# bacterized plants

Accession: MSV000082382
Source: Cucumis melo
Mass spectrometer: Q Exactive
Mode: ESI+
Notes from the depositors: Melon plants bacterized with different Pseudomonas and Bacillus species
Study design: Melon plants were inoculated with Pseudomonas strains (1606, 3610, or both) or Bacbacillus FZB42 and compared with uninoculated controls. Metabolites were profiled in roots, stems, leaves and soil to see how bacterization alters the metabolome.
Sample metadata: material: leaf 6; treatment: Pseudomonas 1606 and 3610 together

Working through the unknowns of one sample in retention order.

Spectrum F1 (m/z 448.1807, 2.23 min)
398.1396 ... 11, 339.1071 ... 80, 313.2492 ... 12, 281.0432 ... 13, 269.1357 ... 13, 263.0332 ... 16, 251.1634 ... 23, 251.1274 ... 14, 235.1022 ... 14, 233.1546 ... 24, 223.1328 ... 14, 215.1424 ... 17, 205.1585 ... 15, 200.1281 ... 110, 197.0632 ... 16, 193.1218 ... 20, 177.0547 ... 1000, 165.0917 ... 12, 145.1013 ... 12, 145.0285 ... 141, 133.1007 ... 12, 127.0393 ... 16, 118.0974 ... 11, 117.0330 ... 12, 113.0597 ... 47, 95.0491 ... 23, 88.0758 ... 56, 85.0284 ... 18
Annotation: [M+NH4]+ of C19H26O11; a weak lead is Regaloside F, COc1cc(C=CC(=O)OCC(O)COC2OC(CO)C(O)C(O)C2O)ccc1O or something close to it. Class: Glycerolipids.
Fragment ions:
- 339.1071 C16H19O8+
- 200.1281 C10H18NO3+
- 177.0547 C10H9O3+
- 145.0285 C9H5O2+
- 113.0597 C6H9O2+
Structure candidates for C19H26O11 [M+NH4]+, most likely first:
- Regaloside F, COc1cc(C=CC(=O)OCC(O)COC2OC(CO)C(O)C(O)C2O)ccc1O 0.07
- COc1cc(C=CC(=O)OCC2OC(OCC(O)CO)C(O)C(O)C2O)ccc1O (in silico) 0.03
- not listed 0.90

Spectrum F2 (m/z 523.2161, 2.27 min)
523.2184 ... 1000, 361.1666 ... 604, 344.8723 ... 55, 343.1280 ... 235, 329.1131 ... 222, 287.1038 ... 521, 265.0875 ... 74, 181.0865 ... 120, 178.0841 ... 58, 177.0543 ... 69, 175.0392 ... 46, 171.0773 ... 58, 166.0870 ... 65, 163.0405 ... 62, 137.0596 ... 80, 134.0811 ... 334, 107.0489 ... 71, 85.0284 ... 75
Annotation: Tentative composition C24H36NaO11+. Another ion of the same compound would help confirm this.

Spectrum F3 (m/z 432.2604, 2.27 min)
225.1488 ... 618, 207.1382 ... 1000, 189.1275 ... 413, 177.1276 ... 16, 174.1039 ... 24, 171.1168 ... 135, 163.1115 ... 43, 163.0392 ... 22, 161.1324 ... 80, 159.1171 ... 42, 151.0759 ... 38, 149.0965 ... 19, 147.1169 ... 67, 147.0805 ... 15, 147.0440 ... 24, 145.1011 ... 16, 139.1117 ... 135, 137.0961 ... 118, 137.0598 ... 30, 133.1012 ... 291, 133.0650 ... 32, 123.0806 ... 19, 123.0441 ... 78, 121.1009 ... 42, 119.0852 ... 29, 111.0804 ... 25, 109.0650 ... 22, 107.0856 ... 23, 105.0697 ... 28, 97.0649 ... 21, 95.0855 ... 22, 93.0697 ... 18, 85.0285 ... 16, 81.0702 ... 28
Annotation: Ranked ion formulas (unconfirmed): C21H38NO8+ (100% of fragment height). If right, neutral C21H34O8, [M+NH4]+. If C21H38NO8+: peaks explained: 225.1488 C13H21O3+, 207.1382 C13H19O2+, 189.1275 C13H17O+, 171.1168 C13H15+, 163.1115 C11H15O+, 161.1324 C12H17+, 159.1171 C12H15+, 147.1169 C11H15+, 139.1117 C9H15O+, 137.0961 C9H13O+, 133.1012 C10H13+, 123.0441 C7H7O2+, 121.1009 C9H13+. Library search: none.

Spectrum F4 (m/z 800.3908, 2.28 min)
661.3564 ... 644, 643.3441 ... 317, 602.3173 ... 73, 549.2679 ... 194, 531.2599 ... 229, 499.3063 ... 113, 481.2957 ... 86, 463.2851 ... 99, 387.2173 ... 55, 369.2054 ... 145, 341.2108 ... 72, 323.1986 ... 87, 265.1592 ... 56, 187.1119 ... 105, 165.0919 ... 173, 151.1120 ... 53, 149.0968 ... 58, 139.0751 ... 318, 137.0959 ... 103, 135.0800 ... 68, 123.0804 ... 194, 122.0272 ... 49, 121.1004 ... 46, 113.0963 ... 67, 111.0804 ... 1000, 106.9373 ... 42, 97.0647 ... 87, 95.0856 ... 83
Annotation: Small ions: 151.1120 C10H15O+, 149.0968 C10H13O+, 137.0959 C9H13O+, 123.0804 C8H11O+, 113.0963 C7H13O+, 111.0804 C7H11O+, 97.0647 C6H9O+, 95.0856 C7H11+. Formula: undetermined. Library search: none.

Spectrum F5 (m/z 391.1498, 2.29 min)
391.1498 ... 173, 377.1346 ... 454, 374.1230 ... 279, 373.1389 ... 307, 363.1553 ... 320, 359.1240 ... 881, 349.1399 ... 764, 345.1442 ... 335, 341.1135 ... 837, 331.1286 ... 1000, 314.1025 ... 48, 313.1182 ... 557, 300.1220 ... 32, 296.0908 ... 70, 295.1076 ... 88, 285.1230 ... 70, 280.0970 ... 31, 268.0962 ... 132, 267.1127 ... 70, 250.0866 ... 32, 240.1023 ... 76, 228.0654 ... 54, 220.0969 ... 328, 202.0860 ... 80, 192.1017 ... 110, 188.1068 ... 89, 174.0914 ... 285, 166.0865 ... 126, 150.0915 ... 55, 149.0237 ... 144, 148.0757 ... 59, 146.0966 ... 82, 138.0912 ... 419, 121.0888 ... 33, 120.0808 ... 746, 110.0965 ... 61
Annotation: Likely formula C19H22N2O7 ([M+H]+, ion C19H23N2O7+).
Fragment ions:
- 391.1498 C19H23N2O7+ (precursor)
- 377.1346 C18H21N2O7+
- 374.1230 C19H20NO7+
- 373.1389 C19H21N2O6+
- 363.1553 C18H23N2O6+
- 359.1240 C18H19N2O6+
- 349.1399 C17H21N2O6+
- 345.1442 C18H21N2O5+
- 341.1135 C18H17N2O5+
- 331.1286 C17H19N2O5+
- 314.1025 C17H16NO5+
- 313.1182 C17H17N2O4+
- 295.1076 C17H15N2O3+
- 285.1230 C16H17N2O3+
- 268.0962 C16H14NO3+
- 267.1127 C16H15N2O2+
- 240.1023 C15H14NO2+
- 228.0654 C13H10NO3+
- 220.0969 C12H14NO3+
- 202.0860 C12H12NO2+
- 192.1017 C11H14NO2+
- 188.1068 C12H14NO+
- 174.0914 C11H12NO+
- 166.0865 C9H12NO2+
- 150.0915 C9H12NO+
- 149.0237 C8H5O3+
- 148.0757 C9H10NO+
- 146.0966 C10H12N+
- 138.0912 C8H12NO+
- 120.0808 C8H10N+
- 110.0965 C7H12N+

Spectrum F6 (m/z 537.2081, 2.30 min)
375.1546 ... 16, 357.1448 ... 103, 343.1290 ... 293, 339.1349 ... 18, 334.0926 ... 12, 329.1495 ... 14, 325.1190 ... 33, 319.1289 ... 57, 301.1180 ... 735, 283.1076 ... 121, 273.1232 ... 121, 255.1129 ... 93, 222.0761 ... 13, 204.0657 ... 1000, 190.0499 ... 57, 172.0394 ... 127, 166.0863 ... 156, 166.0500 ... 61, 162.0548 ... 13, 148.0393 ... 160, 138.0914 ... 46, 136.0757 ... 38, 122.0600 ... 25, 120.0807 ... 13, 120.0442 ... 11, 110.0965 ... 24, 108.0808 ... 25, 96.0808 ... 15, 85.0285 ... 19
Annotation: Likely formula C25H32N2O11 ([M+H]+, ion C25H33N2O11+).
Fragment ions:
- 357.1448 C19H21N2O5+
- 343.1290 C18H19N2O5+
- 319.1289 C16H19N2O5+
- 301.1180 C16H17N2O4+
- 283.1076 C16H15N2O3+
- 273.1232 C15H17N2O3+
- 255.1129 C15H15N2O2+
- 204.0657 C11H10NO3+
- 190.0499 C10H8NO3+
- 172.0394 C10H6NO2+
- 166.0863 C9H12NO2+
- 166.0500 C8H8NO3+
- 148.0393 C8H6NO2+
- 138.0914 C8H12NO+

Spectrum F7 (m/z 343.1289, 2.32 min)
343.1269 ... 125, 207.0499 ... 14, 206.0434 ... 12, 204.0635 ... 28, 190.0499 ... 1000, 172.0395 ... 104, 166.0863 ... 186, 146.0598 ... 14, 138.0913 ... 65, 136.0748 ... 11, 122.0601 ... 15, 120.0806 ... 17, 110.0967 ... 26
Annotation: Tentative composition C18H19N2O5+.
Fragment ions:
- 343.1269 C18H19N2O5+ (precursor)
- 190.0499 C10H8NO3+
- 172.0395 C10H6NO2+
- 166.0863 C9H12NO2+
- 138.0913 C8H12NO+

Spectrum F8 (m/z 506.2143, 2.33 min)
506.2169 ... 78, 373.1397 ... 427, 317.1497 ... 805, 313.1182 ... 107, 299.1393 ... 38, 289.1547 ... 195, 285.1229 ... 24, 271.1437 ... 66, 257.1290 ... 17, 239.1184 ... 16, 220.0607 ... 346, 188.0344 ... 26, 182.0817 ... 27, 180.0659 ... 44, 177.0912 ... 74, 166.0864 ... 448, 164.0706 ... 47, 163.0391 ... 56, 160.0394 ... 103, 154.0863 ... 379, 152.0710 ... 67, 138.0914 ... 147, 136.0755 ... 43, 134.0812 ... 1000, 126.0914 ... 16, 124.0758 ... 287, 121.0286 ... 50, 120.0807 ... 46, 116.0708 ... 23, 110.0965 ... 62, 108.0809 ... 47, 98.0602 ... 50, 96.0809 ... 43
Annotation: Small ions: 154.0863 C8H12NO2+, 152.0710 C8H10NO2+, 138.0914 C8H12NO+, 134.0812 C5H12NO3+, 124.0758 C7H10NO+, 110.0965 C7H12N+. Ranked ion formulas (unconfirmed): C24H32N3O9+ (100% of fragment height). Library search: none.

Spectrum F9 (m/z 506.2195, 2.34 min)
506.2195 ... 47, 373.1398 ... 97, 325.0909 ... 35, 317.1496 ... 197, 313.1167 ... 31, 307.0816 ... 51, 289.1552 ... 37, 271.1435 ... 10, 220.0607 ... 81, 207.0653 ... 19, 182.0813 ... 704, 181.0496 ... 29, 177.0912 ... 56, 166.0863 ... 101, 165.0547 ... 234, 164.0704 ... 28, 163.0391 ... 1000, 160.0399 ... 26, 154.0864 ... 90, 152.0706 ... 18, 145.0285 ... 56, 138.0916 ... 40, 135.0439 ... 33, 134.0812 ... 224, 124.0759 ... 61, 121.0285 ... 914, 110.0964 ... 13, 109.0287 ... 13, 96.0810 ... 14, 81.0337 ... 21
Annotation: Small ions: 154.0864 C8H12NO2+, 134.0812 C5H12NO3+, 124.0759 C7H10NO+. Formula: undetermined. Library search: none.

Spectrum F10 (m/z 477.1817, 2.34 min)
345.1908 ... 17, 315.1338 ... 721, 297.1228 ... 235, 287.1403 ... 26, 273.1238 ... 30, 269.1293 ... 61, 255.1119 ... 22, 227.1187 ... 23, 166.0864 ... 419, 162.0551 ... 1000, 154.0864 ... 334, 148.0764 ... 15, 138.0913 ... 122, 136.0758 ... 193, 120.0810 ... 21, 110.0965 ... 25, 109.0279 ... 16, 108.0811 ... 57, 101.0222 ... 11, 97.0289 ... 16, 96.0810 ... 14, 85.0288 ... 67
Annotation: Ranked ion formulas (unconfirmed): C30H25N2O4+ (94% of fragment height). If right, neutral C30H24N2O4, [M+H]+. If C30H25N2O4+: fragment formulas: 297.1228 C17H17N2O3+, 269.1293 C16H17N2O2+, 166.0864 C9H12NO2+, 162.0551 C9H8NO2+, 154.0864 C8H12NO2+, 138.0913 C8H12NO+, 136.0758 C8H10NO+, 108.0811 C7H10N+, 85.0288 C4H5O2+. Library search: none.

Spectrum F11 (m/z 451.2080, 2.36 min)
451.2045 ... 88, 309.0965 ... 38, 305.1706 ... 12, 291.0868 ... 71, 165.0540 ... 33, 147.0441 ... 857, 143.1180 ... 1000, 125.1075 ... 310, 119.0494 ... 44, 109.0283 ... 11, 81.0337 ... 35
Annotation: Likely formula C22H30N2O8 ([M+H]+, ion C22H31N2O8+).
Fragment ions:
- 451.2045 C22H31N2O8+ (precursor)
- 291.0868 C15H15O6+
- 147.0441 C9H7O2+
- 143.1180 C7H15N2O+
- 125.1075 C7H13N2+
- 119.0494 C8H7O+

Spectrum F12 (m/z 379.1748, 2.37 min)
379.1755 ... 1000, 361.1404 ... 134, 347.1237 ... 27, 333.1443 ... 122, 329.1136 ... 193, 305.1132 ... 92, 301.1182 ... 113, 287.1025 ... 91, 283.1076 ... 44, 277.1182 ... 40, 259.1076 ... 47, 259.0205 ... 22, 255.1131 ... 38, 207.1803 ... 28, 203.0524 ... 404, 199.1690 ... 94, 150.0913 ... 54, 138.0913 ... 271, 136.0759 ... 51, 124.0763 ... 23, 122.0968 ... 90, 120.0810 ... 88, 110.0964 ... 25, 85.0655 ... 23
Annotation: Small ions: 150.0913 C9H12NO+, 138.0913 C8H12NO+, 136.0759 C8H10NO+, 124.0763 C7H10NO+, 122.0968 C8H12N+, 120.0810 C8H10N+, 110.0964 C7H12N+. Formula: undetermined. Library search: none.

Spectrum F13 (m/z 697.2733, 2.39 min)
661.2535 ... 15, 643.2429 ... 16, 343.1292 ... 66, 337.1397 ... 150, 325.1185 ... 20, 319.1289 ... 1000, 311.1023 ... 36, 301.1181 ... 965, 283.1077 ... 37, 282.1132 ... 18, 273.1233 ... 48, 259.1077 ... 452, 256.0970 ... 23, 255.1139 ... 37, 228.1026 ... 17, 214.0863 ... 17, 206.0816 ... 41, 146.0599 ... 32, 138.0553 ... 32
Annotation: Ranked ion formulas (unconfirmed): C37H42N2NaO10+ (100% of fragment height). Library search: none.

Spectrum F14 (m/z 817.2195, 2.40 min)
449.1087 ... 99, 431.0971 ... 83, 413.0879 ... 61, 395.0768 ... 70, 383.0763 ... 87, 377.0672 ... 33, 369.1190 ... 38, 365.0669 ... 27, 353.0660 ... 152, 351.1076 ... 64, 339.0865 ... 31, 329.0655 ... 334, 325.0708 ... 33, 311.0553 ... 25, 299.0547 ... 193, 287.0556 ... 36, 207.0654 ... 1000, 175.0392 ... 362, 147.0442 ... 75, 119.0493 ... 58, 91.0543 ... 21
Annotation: [M+H]+ of C38H40O20; a weak lead is 7-O-(6-sinapoylglucosyl)isoorientin, COc1cc(C=CC(=O)OCC2OC(Oc3cc4oc(-c5ccc(O)c(O)c5)cc(=O)c4c(O)c3C3OC(CO)C(O)C(O)C3O)C(O)C(O)C2O)cc(OC)c1O or something close to it. Class: Flavonoids.
Fragment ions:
- 449.1087 C21H21O11+
- 431.0971 C21H19O10+
- 413.0879 C21H17O9+
- 395.0768 C21H15O8+
- 383.0763 C20H15O8+
- 353.0660 C19H13O7+
- 351.1076 C17H19O8+
- 329.0655 C17H13O7+
- 299.0547 C16H11O6+
- 207.0654 C11H11O4+
- 175.0392 C10H7O3+
- 147.0442 C9H7O2+
- 119.0493 C8H7O+
Structure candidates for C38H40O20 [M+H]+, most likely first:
- 7-O-(6-sinapoylglucosyl)isoorientin, COc1cc(C=CC(=O)OCC2OC(Oc3cc4oc(-c5ccc(O)c(O)c5)cc(=O)c4c(O)c3C3OC(CO)C(O)C(O)C3O)C(O)C(O)C2O)cc(OC)c1O 0.27
- not listed 0.73

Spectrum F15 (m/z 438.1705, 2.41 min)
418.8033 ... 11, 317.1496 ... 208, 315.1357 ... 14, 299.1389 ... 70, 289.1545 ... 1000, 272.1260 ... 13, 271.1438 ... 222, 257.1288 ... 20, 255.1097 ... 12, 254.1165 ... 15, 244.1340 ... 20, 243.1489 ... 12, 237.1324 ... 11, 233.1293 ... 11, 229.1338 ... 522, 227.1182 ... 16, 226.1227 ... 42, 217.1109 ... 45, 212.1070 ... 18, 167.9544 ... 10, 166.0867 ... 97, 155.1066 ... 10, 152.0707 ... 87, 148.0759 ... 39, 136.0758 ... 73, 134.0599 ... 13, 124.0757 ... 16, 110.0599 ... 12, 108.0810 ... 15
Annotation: Small ions: 166.0867 C9H12NO2+, 152.0707 C8H10NO2+, 136.0758 C8H10NO+. Ranked ion formulas (unconfirmed): C20H28N3O6S+ (94% of fragment height). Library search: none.
